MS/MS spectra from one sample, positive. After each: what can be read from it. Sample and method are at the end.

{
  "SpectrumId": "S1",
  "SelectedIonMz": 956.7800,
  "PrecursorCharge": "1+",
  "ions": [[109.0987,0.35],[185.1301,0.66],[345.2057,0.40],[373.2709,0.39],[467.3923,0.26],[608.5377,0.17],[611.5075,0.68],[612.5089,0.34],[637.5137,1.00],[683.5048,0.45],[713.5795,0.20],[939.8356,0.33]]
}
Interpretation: Ion formula probably C62H102NO6+. This scan alone may not settle the call. RT 7.7 min.

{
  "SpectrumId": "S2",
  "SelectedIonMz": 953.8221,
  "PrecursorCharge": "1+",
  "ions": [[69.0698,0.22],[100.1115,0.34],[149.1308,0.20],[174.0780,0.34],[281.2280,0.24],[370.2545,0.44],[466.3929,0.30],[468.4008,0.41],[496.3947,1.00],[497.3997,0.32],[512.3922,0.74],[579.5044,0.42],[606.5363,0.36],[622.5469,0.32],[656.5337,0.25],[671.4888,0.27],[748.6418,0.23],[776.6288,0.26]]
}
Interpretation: Fragments with one fitting formula: 100.1115 C6H14N+, 69.0698 C5H9+. RT 7.7 min.

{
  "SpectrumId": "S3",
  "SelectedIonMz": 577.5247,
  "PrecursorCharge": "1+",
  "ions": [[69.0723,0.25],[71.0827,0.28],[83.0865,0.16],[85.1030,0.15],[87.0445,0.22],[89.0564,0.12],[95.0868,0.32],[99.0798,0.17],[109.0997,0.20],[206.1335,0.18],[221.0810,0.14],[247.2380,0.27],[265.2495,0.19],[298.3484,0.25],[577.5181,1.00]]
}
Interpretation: The ion is C37H69O4+. RT 8.0 min.

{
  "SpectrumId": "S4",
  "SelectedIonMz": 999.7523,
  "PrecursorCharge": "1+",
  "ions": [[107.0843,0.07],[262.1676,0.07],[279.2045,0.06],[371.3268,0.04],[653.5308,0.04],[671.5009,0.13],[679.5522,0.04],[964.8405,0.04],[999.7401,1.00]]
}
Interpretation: Ion formula probably C65H100NaO6+. RT 7.6 min.
Peak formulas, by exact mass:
  999.7401: C65H100NaO6+ (precursor)
  653.5308: C46H69O2+
  371.3268: C24H44NaO+

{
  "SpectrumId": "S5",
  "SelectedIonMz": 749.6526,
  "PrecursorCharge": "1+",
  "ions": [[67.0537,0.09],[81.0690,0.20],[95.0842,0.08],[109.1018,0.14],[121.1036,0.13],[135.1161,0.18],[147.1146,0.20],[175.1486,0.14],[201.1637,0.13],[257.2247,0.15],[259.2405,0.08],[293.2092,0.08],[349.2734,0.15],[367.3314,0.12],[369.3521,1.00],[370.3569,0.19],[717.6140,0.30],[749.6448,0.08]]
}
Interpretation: Fragments with one fitting formula: 135.1161 C10H15+, 109.1018 C8H13+, 67.0537 C5H7+. RT 7.7 min.

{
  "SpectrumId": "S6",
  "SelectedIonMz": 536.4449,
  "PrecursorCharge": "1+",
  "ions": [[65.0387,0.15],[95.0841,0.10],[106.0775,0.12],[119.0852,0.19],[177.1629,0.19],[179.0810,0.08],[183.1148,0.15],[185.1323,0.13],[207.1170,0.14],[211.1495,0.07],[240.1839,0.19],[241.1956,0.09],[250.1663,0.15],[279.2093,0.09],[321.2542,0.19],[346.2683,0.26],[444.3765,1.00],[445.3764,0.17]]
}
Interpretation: Mass differences fit C3H9NO2 to 445.3764. Fragments with one fitting formula: 119.0852 C9H11+, 65.0387 C5H5+. RT 7.6 min.

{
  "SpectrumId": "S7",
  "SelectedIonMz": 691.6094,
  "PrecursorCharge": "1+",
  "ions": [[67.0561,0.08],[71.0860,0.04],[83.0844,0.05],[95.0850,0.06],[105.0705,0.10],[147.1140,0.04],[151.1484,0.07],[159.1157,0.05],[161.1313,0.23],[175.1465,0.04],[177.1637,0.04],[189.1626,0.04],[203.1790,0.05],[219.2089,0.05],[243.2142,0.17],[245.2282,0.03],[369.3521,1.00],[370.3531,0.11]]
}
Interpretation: Likely formula C47H78O3 ([M+H]+, ion C47H79O3+). Class: Steroids and steroid derivatives. Confidence 0.75. RT 7.9 min.
Candidates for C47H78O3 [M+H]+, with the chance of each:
  0.14 CCCCCCc1cc(C)c(CCCCCCCCC(=O)OC2CCC3(C)C(=CCC4C3CCC3(C)C(C(C)CCCC(C)C)CCC43)C2)o1
  0.09 CCCc1oc(CCCCCCCCCCC(=O)OC2CCC3(C)C(=CCC4C3CCC3(C)C(C(C)CCCC(C)C)CCC43)C2)c(C)c1C
  0.08 CCCCCc1oc(CCCCCCCCC(=O)OC2CCC3(C)C(=CCC4C3CCC3(C)C(C(C)CCCC(C)C)CCC43)C2)c(C)c1C
  0.69 not listed
Peak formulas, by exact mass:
  369.3521: C27H45+
  203.1790: C15H23+
  189.1626: C14H21+
  161.1313: C12H17+
  159.1157: C12H15+
  151.1484: C11H19+
  105.0705: C8H9+
  95.0850: C7H11+
  83.0844: C6H11+
  71.0860: C5H11+

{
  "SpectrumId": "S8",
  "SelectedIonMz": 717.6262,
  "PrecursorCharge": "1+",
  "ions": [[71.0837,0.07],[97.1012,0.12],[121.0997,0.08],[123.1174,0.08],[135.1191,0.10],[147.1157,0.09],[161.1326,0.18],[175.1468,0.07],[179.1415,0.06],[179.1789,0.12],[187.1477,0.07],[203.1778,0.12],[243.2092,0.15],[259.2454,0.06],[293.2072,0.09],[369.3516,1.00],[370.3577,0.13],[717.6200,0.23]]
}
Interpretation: Likely formula C49H80O3 ([M+H]+, ion C49H81O3+). Class: Steroids and steroid derivatives. Confidence 0.75. RT 7.7 min.
Candidates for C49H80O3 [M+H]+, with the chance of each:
  0.38 CCCCCc1oc(C=CCCCCCCCCC(=O)OC2CCC3(C)C(=CCC4C3CCC3(C)C(C(C)CCCC(C)C)CCC43)C2)c(C)c1C
  0.23 CCCC=Cc1oc(CCCCCCCCCCC(=O)OC2CCC3(C)C(=CCC4C3CCC3(C)C(C(C)CCCC(C)C)CCC43)C2)c(C)c1C
  0.39 not listed
Peak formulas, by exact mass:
  717.6200: C49H81O3+ (precursor)
  369.3516: C27H45+
  243.2092: C18H27+
  203.1778: C15H23+
  187.1477: C14H19+
  179.1789: C13H23+
  175.1468: C13H19+
  161.1326: C12H17+
  147.1157: C11H15+
  123.1174: C9H15+
  97.1012: C7H13+

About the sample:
Instrument: 6560 Q-TOF LC/MS
Study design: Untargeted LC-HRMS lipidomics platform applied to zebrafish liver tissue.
Run details: run type: pooled QC
Title: Lipidomics of zebrafish liver tissues
Accession: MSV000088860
